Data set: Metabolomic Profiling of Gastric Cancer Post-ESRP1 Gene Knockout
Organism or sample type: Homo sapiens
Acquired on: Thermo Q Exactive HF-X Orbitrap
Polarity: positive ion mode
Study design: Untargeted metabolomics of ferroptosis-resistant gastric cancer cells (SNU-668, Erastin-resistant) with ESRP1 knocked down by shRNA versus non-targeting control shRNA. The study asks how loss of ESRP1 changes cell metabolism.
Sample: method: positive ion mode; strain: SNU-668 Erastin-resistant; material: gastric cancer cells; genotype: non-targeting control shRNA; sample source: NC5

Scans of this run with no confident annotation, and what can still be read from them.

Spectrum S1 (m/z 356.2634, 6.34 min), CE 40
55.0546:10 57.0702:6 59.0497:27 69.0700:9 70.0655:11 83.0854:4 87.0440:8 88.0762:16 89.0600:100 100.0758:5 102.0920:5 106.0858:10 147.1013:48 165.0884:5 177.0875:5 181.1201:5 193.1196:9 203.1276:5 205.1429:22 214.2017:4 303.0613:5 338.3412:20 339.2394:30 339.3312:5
Likely formula C16H34O7 ([M+NH4]+, ion C16H38NO7+).
Peak assignments: m/z 147.1013 C7H15O3+; m/z 89.0600 C4H9O2+; m/z 87.0440 C4H7O2+; m/z 83.0854 C6H11+; m/z 69.0700 C5H9+; m/z 59.0497 C3H7O+; m/z 57.0702 C4H9+; m/z 55.0546 C4H7+

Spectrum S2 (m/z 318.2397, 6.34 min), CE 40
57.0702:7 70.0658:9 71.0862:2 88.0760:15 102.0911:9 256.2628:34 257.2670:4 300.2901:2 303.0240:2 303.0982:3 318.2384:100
By mass alone: 102.0911 C5H12NO+, 88.0760 C4H10NO+, 57.0702 C4H9+.

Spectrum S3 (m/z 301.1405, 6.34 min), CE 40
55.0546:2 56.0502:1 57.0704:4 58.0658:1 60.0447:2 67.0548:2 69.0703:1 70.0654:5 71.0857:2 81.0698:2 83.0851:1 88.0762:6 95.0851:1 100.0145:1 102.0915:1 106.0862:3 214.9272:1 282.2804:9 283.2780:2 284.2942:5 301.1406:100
By mass alone: 106.0862 C4H12NO2+, 102.0915 C5H12NO+, 95.0851 C7H11+, 88.0762 C4H10NO+, 83.0851 C6H11+, 81.0698 C6H9+, 71.0857 C5H11+, 70.0654 C4H8N+, 69.0703 C5H9+, 67.0548 C5H7+, 60.0447 C2H6NO+, 57.0704 C4H9+, 55.0546 C4H7+. Possible markers: 70.0654 (proline immonium).

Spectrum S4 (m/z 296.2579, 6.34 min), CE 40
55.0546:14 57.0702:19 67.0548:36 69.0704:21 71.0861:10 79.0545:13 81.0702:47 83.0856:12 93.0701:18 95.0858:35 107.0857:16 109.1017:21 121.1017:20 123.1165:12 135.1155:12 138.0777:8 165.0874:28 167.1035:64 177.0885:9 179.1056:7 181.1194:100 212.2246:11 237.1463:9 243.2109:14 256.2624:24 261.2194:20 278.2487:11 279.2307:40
Composition C18H34NO2+; not identified further.
Peak assignments: m/z 278.2487 C18H32NO+; m/z 243.2109 C18H27+; m/z 123.1165 C9H15+; m/z 121.1017 C9H13+; m/z 109.1017 C8H13+; m/z 107.0857 C8H11+; m/z 95.0858 C7H11+; m/z 93.0701 C7H9+; m/z 83.0856 C6H11+; m/z 81.0702 C6H9+; m/z 79.0545 C6H7+; m/z 71.0861 C5H11+; m/z 69.0704 C5H9+; m/z 67.0548 C5H7+; m/z 57.0702 C4H9+; m/z 55.0546 C4H7+

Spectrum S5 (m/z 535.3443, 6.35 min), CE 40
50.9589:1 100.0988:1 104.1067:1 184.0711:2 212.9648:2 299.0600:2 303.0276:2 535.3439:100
Reads as siloxane background ion. This scan alone may not settle the call.

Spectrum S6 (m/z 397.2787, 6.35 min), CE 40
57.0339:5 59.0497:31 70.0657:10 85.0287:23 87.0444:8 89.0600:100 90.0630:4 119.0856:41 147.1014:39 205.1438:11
By mass alone: 147.1014 C7H15O3+, 119.0856 C9H11+, 89.0600 C4H9O2+, 87.0444 C4H7O2+, 85.0287 C4H5O2+, 70.0657 C4H8N+, 59.0497 C3H7O+. Possible markers: 89.0600 (polyethylene glycol unit).

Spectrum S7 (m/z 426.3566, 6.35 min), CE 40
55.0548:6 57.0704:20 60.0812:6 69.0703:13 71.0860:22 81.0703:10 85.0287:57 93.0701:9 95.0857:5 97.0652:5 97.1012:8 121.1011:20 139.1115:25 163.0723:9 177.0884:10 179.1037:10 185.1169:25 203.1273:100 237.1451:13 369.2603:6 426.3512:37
Ion formula probably C25H48NO4+.
Peak assignments: m/z 203.1273 C10H19O4+; m/z 185.1169 C10H17O3+; m/z 139.1115 C9H15O+; m/z 121.1011 C9H13+; m/z 97.1012 C7H13+; m/z 97.0652 C6H9O+; m/z 95.0857 C7H11+; m/z 93.0701 C7H9+; m/z 85.0287 C4H5O2+; m/z 81.0703 C6H9+; m/z 71.0860 C5H11+; m/z 69.0703 C5H9+; m/z 60.0812 C3H10N+; m/z 57.0704 C4H9+; m/z 55.0548 C4H7+

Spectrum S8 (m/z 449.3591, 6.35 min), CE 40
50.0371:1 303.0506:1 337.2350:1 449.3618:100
Ion formula probably C26H50NaO4+. This scan alone may not settle the call.
